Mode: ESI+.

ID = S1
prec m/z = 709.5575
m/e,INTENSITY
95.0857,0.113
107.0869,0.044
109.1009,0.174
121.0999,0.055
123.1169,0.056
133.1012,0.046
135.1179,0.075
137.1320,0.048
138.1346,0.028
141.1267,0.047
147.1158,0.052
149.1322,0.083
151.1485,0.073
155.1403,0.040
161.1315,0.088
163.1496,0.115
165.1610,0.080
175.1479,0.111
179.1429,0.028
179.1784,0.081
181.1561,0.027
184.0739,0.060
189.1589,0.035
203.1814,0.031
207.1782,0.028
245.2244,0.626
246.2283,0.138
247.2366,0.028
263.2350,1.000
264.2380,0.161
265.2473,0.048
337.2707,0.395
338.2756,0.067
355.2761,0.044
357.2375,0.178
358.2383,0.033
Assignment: Ion formula probably C42H77O8+. This scan alone may not settle the call. Eluted at 7.9 min.

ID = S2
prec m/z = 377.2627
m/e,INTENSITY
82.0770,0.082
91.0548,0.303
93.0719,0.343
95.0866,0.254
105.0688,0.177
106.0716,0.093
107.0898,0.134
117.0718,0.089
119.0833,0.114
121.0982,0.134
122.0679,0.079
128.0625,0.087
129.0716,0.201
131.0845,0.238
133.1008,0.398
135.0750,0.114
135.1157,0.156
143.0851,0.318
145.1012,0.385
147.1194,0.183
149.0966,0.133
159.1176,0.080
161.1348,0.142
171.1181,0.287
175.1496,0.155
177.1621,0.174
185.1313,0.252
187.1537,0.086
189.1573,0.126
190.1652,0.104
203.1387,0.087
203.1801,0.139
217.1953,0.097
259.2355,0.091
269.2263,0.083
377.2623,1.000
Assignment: Small ions: 145.1012 C11H13+, 143.0851 C11H11+, 133.1008 C10H13+, 91.0548 C7H7+. Possible markers: 91.0548 (benzyl or tropylium). No formula scored well. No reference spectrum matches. Eluted at 7.9 min.

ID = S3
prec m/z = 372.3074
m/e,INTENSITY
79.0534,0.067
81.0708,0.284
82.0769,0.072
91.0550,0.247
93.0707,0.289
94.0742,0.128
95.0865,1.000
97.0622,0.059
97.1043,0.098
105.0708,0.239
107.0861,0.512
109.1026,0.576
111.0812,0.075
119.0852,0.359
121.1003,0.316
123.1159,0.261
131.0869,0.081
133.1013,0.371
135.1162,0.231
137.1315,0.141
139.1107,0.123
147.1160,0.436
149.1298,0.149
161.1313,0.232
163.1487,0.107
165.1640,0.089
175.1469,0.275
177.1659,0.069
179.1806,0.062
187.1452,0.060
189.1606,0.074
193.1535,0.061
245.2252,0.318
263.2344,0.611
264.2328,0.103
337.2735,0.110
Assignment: The ion is C21H42NO4+. Eluted at 7.9 min.
Assigned peaks: 337.2735 C21H37O3+ (H2O + NH3 lost); 245.2252 C18H29+ (C3H13NO4 lost); 175.1469 C13H19+ (C8H23NO4 lost); 165.1640 C12H21+; 163.1487 C12H19+; 161.1313 C12H17+; 147.1160 C11H15+; 139.1107 C9H15O+; 137.1315 C10H17+; 135.1162 C10H15+; 133.1013 C10H13+; 123.1159 C9H15+; 121.1003 C9H13+; 119.0852 C9H11+; 111.0812 C7H11O+; 107.0861 C8H11+; 93.0707 C7H9+; 91.0550 C7H7+; 79.0534 C6H7+

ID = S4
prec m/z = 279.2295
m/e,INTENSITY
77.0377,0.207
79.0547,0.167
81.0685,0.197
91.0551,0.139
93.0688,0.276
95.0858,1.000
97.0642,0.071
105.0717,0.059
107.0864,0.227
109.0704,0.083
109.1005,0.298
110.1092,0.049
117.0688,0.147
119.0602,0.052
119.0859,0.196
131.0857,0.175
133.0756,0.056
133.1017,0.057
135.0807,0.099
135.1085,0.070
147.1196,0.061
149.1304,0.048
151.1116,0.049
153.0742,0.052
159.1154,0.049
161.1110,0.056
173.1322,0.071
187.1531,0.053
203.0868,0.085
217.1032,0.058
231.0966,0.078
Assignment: The ion is C18H31O2+. This scan alone may not settle the call. Eluted at 8.0 min.
Assigned peaks: 151.1116 C10H15O+ (C8H16O lost); 135.0807 C9H11O+ (C9H20O lost); 133.1017 C10H13+ (C8H18O2 lost); 131.0857 C10H11+ (C8H20O2 lost); 119.0859 C9H11+ (C9H20O2 lost); 117.0688 C9H9+ (C9H22O2 lost); 109.1005 C8H13+ (C10H18O2 lost); 97.0642 C6H9O+ (C12H22O lost); 95.0858 C7H11+ (C11H20O2 lost); 93.0688 C7H9+ (C11H22O2 lost); 79.0547 C6H7+; 77.0377 C6H5+

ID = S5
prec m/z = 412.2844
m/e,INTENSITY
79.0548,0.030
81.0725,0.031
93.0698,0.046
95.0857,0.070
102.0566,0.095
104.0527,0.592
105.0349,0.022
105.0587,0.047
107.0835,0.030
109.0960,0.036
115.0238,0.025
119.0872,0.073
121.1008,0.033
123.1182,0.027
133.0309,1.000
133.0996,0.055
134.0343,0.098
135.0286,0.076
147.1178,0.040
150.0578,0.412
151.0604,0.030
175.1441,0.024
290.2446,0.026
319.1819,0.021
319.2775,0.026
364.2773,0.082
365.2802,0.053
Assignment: Tentatively the lipid FA 18:2 amide of methionine (C23H41NO3S, [M+H]+). Eluted at 8.0 min.
Assigned peaks: 150.0578 C5H12NO2S+; 133.0309 C5H9O2S+; 104.0527 C4H10NS+; 95.0857 C7H11+; 93.0698 C7H9+

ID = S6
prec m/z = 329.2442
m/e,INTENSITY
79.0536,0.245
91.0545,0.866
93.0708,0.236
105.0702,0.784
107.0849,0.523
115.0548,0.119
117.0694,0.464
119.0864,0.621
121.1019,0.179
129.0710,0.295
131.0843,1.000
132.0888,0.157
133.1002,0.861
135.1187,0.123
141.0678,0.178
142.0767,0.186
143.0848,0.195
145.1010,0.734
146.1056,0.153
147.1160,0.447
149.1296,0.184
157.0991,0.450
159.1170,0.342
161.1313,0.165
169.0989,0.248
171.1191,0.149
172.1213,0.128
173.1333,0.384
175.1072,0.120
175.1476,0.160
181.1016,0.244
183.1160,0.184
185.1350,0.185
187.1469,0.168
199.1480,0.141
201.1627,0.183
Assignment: The ion is C22H33O2+. Eluted at 8.2 min.
Assigned peaks: 201.1627 C15H21+ (C7H12O2 lost); 199.1480 C15H19+ (C7H14O2 lost); 187.1469 C14H19+ (C8H14O2 lost); 183.1160 C14H15+ (C8H18O2 lost); 175.1476 C13H19+ (C9H14O2 lost); 161.1313 C12H17+ (C10H16O2 lost); 159.1170 C12H15+ (C10H18O2 lost); 147.1160 C11H15+ (C11H18O2 lost); 145.1010 C11H13+ (C11H20O2 lost); 143.0848 C11H11+ (C11H22O2 lost); 142.0767 C11H10+•; 133.1002 C10H13+ (C12H20O2 lost); 121.1019 C9H13+; 117.0694 C9H9+; 115.0548 C9H7+; 107.0849 C8H11+; 105.0702 C8H9+; 91.0545 C7H7+; 79.0536 C6H7+

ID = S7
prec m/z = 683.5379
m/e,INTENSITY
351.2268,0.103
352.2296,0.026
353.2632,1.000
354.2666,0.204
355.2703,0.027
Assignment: The ion is C38H76NaO8+. This scan alone may not settle the call. Eluted at 8.2 min.

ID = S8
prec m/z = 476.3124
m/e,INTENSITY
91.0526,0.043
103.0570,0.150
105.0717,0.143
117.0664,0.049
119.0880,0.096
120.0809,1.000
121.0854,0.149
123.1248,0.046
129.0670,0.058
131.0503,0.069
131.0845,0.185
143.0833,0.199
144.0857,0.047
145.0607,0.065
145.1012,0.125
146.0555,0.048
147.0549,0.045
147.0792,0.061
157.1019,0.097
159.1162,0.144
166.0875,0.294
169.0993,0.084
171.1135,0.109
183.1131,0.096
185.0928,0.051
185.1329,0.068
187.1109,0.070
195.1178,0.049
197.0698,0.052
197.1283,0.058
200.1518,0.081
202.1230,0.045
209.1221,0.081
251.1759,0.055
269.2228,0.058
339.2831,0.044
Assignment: Likely the lipid FA 22:6 amide of phenylalanine (C31H41NO3, [M+H]+). This scan alone may not settle the call. Eluted at 8.3 min.
Assigned peaks: 202.1230 C13H16NO+; 187.1109 C13H15O+; 185.1329 C14H17+; 159.1162 C12H15+; 157.1019 C12H13+; 145.1012 C11H13+; 131.0845 C10H11+; 120.0809 C8H10N+

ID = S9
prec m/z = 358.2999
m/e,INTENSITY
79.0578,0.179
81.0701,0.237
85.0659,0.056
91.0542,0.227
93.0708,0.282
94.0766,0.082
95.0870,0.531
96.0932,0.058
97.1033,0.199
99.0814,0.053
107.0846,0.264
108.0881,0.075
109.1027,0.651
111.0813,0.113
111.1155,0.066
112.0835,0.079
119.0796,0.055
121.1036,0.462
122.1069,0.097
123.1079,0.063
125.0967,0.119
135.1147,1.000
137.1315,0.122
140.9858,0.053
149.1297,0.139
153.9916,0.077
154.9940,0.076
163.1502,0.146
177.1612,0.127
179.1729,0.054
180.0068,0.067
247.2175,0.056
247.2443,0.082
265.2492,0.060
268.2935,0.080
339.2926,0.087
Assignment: The ion is C21H41O4+. What was isolated is the M+1 isotope of that ion. Eluted at 8.3 min.

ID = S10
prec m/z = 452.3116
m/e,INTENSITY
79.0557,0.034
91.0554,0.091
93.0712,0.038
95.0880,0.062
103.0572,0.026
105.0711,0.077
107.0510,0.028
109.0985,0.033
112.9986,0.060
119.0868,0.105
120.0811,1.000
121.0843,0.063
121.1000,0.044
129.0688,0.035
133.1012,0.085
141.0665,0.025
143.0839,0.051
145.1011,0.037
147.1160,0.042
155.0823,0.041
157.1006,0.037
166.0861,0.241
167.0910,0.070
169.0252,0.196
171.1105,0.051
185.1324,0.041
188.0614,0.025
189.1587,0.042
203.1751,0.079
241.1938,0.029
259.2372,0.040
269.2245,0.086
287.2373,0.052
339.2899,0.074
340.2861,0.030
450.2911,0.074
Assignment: Ion C29H42NO3+, likely [M+H]+ of C29H41NO3; structure open. This scan alone may not settle the call. Eluted at 8.3 min.
Assigned peaks: 287.2373 C20H31O+ (C9H11NO2 lost); 185.1324 C14H17+; 166.0861 C9H12NO2+; 147.1160 C11H15+; 133.1012 C10H13+; 120.0811 C8H10N+

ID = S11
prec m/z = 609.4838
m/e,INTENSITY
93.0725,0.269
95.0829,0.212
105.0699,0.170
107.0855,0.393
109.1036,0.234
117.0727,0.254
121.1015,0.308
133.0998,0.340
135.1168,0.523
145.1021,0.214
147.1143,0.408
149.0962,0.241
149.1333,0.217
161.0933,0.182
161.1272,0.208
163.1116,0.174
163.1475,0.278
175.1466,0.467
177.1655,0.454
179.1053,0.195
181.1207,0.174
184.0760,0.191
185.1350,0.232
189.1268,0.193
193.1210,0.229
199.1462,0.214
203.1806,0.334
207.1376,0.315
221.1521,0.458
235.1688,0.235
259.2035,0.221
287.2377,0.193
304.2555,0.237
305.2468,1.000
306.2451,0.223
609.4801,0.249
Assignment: Ion formula probably C40H65O4+. This scan alone may not settle the call. Eluted at 8.3 min.

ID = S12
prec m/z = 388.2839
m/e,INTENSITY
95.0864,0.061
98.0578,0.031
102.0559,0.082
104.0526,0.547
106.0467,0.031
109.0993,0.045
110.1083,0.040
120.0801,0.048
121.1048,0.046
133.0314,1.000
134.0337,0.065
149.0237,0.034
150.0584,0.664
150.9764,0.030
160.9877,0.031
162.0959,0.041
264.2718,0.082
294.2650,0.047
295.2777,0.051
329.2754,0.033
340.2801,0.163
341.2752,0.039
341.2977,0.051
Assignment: [M+H]+ of C21H41NO3S; probably Met-C16:0, CCCCCCCCCCCCCCCC(=O)NC(CCSC)C(=O)O or a near isomer. Eluted at 8.3 min.
Chance of each structure for C21H41NO3S [M+H]+: Met-C16:0, CCCCCCCCCCCCCCCC(=O)NC(CCSC)C(=O)O: 81%; other: 19%
Assigned peaks: 150.0584 C5H12NO2S+; 133.0314 C5H9O2S+; 120.0801 C8H10N+; 104.0526 C4H10NS+

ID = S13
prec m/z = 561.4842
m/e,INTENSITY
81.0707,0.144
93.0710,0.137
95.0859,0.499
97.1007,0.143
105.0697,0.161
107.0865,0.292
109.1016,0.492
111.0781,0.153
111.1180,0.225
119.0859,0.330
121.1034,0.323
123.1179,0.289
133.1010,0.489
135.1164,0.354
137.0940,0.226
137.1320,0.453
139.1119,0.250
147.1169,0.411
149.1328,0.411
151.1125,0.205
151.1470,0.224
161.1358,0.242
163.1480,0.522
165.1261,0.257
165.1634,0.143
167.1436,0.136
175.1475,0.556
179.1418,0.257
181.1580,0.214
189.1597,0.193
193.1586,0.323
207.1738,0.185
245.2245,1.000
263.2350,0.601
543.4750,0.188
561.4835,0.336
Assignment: The ion is C36H65O4+. Eluted at 8.4 min.
Assigned peaks: 561.4835 precursor; 543.4750 C36H63O3+ (H2O lost); 207.1738 C14H23O+; 193.1586 C13H21O+; 181.1580 C12H21O+; 175.1475 C13H19+; 167.1436 C11H19O+; 165.1634 C12H21+; 163.1480 C12H19+; 151.1470 C11H19+; 149.1328 C11H17+; 147.1169 C11H15+; 139.1119 C9H15O+; 137.1320 C10H17+; 135.1164 C10H15+; 133.1010 C10H13+; 119.0859 C9H11+; 109.1016 C8H13+; 105.0697 C8H9+; 97.1007 C7H13+; 95.0859 C7H11+; 81.0707 C6H9+

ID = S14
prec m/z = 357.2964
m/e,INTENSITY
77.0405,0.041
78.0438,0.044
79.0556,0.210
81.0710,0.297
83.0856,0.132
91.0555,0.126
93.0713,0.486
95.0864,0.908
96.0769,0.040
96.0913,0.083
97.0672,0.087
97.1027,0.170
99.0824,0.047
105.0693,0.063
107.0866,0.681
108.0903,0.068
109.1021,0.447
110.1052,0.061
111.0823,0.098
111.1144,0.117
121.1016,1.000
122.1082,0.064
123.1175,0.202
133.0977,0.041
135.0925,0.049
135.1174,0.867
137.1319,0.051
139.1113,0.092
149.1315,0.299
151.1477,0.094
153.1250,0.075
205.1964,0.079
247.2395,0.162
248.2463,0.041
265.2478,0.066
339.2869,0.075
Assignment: Ion C21H41O4+, likely [M+H]+ of C21H40O4; structure open. This scan alone may not settle the call. Eluted at 8.4 min.
Assigned peaks: 151.1477 C11H19+; 149.1315 C11H17+; 139.1113 C9H15O+; 137.1319 C10H17+; 135.1174 C10H15+; 123.1175 C9H15+; 121.1016 C9H13+; 105.0693 C8H9+; 95.0864 C7H11+; 83.0856 C6H11+

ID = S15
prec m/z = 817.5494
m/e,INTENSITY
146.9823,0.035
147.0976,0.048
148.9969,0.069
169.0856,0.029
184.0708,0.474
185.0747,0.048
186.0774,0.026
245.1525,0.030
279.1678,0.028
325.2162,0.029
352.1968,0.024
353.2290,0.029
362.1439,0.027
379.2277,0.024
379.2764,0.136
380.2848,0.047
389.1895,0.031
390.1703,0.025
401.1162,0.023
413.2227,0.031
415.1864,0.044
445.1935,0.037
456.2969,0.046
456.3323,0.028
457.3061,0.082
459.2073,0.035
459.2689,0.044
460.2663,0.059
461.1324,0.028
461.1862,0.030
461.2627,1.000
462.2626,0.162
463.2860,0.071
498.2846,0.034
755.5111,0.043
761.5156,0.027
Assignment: Ion formula probably C47H79NO8P+. What was isolated is the M+1 isotope of that ion. Eluted at 8.4 min.

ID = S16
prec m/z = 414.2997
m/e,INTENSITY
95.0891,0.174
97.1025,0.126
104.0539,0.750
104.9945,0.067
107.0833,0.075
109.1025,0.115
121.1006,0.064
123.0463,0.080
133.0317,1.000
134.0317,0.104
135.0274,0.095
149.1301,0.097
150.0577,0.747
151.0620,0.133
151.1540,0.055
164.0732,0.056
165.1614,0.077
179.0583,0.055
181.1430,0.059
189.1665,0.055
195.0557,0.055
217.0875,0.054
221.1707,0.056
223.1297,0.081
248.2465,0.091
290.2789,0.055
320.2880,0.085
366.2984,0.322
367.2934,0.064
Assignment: Ion C23H44NO3S+, likely [M+H]+ of C23H43NO3S; structure open. This scan alone may not settle the call. Eluted at 8.5 min.
Assigned peaks: 366.2984 C22H40NO3+ (CH4S lost); 189.1665 C11H25S+; 164.0732 C6H14NO2S+; 150.0577 C5H12NO2S+; 133.0317 C5H9O2S+; 123.0463 C4H11O2S+; 121.1006 C9H13+

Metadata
Source: Mus musculus
Instrument: maXis 4G
Preparation in this study: Samples extracted with methanol-water (7:3) with sulfadimethoxine internal standard; reverse phase C18 LC-MS on a maXis qTOF, positive electrospray.
Study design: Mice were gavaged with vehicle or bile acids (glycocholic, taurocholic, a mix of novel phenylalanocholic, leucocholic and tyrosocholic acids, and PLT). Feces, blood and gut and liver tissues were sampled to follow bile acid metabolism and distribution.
Sample: material: ileum; extract: methanol-water (7:3); treatment: vehicle
Project: Bile acids gavage experiment
